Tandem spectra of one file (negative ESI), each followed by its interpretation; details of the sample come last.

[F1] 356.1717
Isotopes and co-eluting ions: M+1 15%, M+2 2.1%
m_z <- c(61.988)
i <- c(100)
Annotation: The ion is C17H26NO7-. This scan alone may not settle the call. Estimated probability 0.96. Retention 98 s. Collision energy 35.

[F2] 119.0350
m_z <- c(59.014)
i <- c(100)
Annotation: The ion is C4H7O4-. This ion alone may not settle the call. Estimated probability 0.95. The spectrum may be mixed. Retention 95 s. Collision energy 35.
Annotated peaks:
- 59.014 = C2H3O2- (loss of C2H4O2)

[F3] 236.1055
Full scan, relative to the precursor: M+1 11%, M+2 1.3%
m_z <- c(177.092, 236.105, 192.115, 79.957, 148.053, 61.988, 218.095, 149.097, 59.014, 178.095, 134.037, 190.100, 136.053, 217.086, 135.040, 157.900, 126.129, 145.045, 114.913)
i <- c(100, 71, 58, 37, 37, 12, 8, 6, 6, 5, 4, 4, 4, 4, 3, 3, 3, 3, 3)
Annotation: Precursor loses CO2 to 192.115. Small ions: 59.014 C2H3O2-. Retention 97 s. Collision energy 35.

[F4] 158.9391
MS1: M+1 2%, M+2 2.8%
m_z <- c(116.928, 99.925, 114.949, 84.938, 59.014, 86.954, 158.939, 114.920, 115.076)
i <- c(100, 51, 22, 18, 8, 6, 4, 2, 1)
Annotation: Reads as inorganic or metal-containing ion. Estimated probability 0.80. Retention 98 s. Collision energy 35.

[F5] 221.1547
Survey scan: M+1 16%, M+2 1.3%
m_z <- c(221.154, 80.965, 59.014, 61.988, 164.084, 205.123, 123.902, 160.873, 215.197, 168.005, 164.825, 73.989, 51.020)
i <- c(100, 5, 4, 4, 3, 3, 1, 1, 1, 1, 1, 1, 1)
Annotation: The ion is C14H21O2-. Retention 97 s. Collision energy 35.

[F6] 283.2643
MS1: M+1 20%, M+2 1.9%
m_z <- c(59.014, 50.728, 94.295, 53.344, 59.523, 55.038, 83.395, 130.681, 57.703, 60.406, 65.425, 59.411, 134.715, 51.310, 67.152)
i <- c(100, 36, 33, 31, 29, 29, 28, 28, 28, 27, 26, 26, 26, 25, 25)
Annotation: The ion is C18H35O2-. This scan alone may not settle the call. Much of the strong signal is not assigned to this ion. Retention 93 s. Collision energy 35.

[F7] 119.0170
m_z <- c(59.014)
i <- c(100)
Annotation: Tentative composition C4H7O2S-. This ion alone may not settle the call. Estimated probability 0.85. The spectrum may be mixed. Retention 91 s. Collision energy 35.
Annotated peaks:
- 59.014 = C2H3O2- (loss of C2H4S)

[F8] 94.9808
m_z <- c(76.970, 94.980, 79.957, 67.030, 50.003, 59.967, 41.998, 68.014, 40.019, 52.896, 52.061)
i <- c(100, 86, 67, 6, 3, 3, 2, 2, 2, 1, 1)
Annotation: Reads as inorganic or metal-containing ion. Estimated probability 0.80. Retention 92 s. Collision energy 35.

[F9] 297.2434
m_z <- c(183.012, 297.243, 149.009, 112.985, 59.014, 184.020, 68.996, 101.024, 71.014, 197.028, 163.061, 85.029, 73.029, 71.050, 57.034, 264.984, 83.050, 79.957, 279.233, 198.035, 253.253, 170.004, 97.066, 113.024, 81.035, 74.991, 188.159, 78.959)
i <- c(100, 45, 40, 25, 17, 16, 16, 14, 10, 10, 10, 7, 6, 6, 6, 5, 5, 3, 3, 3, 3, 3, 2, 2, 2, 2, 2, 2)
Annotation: Likely formula C18H34O3 ([M-H]-, ion C18H33O3-). Much of the strong signal is not assigned to this ion. The spectrum may be mixed. Retention 93 s. Collision energy 35.

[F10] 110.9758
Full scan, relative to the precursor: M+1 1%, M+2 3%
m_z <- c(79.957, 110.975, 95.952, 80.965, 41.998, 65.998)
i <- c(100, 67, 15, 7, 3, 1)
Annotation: Likely Methyl bisulfate, COS(=O)(=O)O (CH4O4S, [M-H]-). Class: Organic sulfuric acids and derivatives. Estimated probability 0.81. Retention 97 s. Collision energy 35.
Annotated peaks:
- 80.965 = HO3S- (loss of CH2O)
- 110.975 = CH3O4S- precursor
Candidates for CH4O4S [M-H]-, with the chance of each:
- 0.81 Methyl bisulfate, COS(=O)(=O)O
- 0.19 something else

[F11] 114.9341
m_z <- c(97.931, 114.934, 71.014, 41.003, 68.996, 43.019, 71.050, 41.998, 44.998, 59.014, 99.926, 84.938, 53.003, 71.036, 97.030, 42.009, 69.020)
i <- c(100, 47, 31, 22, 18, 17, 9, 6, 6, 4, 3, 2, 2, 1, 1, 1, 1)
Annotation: Unassigned. The spectrum may be mixed. Retention 93 s. Collision energy 35.

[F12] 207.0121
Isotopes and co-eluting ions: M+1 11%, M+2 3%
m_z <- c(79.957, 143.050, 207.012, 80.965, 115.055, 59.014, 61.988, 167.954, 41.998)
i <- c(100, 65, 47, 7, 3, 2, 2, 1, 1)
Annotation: Tentatively 2-Naphthalenesulfonic acid, O=S(=O)(O)c1ccc2ccccc2c1 (C10H8O3S, [M-H]-). Estimated probability 0.58. Retention 98 s. Collision energy 35.
Annotated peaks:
- 80.965 = HO3S- (loss of C10H6)
- 143.050 = C10H7O- (loss of O2S)
- 207.012 = C10H7O3S- precursor
Candidates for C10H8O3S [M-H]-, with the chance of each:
- 0.58 2-Naphthalenesulfonic acid, O=S(=O)(O)c1ccc2ccccc2c1
- 0.20 1-naphthalenesulfonate, O=S(=O)(O)c1cccc2ccccc12
- 0.22 something else

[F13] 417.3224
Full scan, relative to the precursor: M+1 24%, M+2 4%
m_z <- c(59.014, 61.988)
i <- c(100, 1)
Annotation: Tentative composition C23H45O6-. Estimated probability 0.90. Retention 97 s. Collision energy 35.
Annotated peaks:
- 59.014 = C2H3O2-

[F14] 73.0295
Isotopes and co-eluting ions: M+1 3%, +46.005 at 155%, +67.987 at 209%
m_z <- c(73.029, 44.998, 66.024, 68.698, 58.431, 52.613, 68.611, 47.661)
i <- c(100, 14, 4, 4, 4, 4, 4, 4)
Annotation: The ion is C3H5O2-. This scan alone may not settle the call. Retention 92 s. Collision energy 35.

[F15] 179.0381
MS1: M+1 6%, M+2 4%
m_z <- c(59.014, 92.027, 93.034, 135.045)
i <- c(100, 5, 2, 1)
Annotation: Likely formula C6H12O4S ([M-H]-, ion C6H11O4S-). This scan alone may not settle the call. Estimated probability 0.83. Retention 91 s. Collision energy 35.
Annotated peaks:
- 59.014 = C2H3O2- (loss of C4H8O2S)

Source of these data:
Species: Homo sapiens
Mass spectrometer: Thermo Orbitrap Fusion Lumos Tribrid
Preparation in this study: Metabolomics by HILIC and reversed-phase LC-MS on Orbitrap Fusion Lumos, positive and negative ionization modes.
Treatment: rapamycin (mTOR inhibitor)
Material: CAR-T cells
Method: HILIC negative mode
Health: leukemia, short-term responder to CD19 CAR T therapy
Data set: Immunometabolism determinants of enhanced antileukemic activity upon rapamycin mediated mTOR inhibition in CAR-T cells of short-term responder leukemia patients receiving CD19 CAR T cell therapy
